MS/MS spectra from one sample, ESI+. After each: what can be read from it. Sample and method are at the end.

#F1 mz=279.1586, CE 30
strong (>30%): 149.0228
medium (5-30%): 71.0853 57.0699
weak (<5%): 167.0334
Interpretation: Tentatively MEHP, CCCCC(CC)COC(=O)c1ccccc1C(=O)O (C16H22O4, [M+H]+). Elutes at 1375 s.
Structure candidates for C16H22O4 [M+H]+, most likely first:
  MEHP, CCCCC(CC)COC(=O)c1ccccc1C(=O)O 66%
  Octyl hydrogen phthalate, CCCCCCCCOC(=O)c1ccccc1C(=O)O 4%
  none of these 30%

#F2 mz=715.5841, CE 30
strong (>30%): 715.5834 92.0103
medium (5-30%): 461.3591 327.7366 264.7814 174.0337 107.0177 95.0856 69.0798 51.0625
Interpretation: Composition C43H80NaO6+; not identified further. This ion alone may not settle the call. Elutes at 1371 s.

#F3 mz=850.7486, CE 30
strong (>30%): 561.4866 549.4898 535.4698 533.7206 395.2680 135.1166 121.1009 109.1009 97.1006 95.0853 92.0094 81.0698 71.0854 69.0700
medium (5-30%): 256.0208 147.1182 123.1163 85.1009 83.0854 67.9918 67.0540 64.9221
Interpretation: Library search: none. No formula scored well. Fragments with one fitting formula: 109.1009 C8H13+, 95.0853 C7H11+, 81.0698 C6H9+. Elutes at 1370 s.

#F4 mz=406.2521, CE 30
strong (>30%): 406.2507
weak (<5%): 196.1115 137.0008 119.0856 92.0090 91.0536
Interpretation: Tentatively diAMS, CC(C)(c1ccccc1)c1ccc(Nc2ccc(C(C)(C)c3ccccc3)cc2)cc1 (C30H31N, [M+H]+). Elutes at 1374 s.
Structure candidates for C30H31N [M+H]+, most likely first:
  diAMS, CC(C)(c1ccccc1)c1ccc(Nc2ccc(C(C)(C)c3ccccc3)cc2)cc1 66%
  none of these 34%

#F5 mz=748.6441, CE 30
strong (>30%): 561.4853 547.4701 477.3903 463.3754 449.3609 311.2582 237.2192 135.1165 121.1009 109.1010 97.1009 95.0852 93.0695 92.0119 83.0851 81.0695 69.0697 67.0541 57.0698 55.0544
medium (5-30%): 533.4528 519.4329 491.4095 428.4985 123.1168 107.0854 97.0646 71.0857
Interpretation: Composition C46H86NO6+; not identified further. Elutes at 1372 s.

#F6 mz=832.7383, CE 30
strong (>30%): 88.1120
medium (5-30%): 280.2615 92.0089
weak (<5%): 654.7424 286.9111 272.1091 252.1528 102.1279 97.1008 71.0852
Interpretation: Ion formula probably C52H98NO6+. Elutes at 1376 s.

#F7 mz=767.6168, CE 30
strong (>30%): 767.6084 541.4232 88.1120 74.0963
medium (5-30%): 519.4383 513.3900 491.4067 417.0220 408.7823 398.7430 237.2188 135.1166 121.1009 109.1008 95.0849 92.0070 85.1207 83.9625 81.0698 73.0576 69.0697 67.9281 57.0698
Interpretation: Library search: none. No formula scored well. Fragments with one fitting formula: 88.1120 C5H14N+, 74.0963 C4H12N+, 69.0697 C5H9+. Elutes at 1374 s.

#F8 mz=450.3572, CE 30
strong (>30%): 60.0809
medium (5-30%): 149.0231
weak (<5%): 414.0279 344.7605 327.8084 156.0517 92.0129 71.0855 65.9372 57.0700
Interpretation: Composition C27H48NO4+; not identified further. A better scan would help confirm this. Elutes at 1370 s.

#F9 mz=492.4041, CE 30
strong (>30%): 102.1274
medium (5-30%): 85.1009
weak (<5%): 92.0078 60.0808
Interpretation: Ion formula probably C30H54NO4+. Elutes at 1369 s.

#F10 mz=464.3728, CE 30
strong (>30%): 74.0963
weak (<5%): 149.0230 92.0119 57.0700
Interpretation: Ion formula probably C28H50NO4+. Elutes at 1375 s.

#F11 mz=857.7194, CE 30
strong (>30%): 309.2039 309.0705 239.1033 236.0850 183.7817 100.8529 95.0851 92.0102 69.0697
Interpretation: Ion formula probably C52H98NaO7+. Elutes at 1375 s.

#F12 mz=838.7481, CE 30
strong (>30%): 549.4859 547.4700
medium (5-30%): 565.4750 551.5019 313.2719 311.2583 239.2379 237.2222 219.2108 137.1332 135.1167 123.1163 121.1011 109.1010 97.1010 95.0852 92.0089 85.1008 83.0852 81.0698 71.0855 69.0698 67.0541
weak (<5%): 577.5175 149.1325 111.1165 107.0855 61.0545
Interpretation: Ion formula probably C51H100NO7+. Elutes at 1373 s.

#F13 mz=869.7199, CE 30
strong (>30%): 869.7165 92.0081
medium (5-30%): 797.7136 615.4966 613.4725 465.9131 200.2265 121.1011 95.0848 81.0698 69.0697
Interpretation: Ion formula probably C53H98NaO7+. This ion alone may not settle the call. Elutes at 1371 s.

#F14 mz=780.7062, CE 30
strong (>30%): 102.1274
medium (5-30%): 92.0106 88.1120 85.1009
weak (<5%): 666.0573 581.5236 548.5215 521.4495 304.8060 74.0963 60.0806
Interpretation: Ion formula probably C48H94NO6+. A better scan would help confirm this. Elutes at 1369 s.

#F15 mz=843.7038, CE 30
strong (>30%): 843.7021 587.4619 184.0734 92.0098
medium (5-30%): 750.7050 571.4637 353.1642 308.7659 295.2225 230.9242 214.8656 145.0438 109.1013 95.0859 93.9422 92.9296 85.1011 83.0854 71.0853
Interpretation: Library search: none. No formula scored well. Fragments with one fitting formula: 109.1013 C8H13+, 83.0854 C6H11+, 71.0853 C5H11+. Elutes at 1372 s.

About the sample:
Organism or sample type: Mus musculus
Instrument: Thermo Q Exactive Orbitrap
Genotype: wild type
Time: 96 h
Dose: 100 uM
Treatment: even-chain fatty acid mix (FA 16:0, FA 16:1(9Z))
Strain: 3T3-L1
Material: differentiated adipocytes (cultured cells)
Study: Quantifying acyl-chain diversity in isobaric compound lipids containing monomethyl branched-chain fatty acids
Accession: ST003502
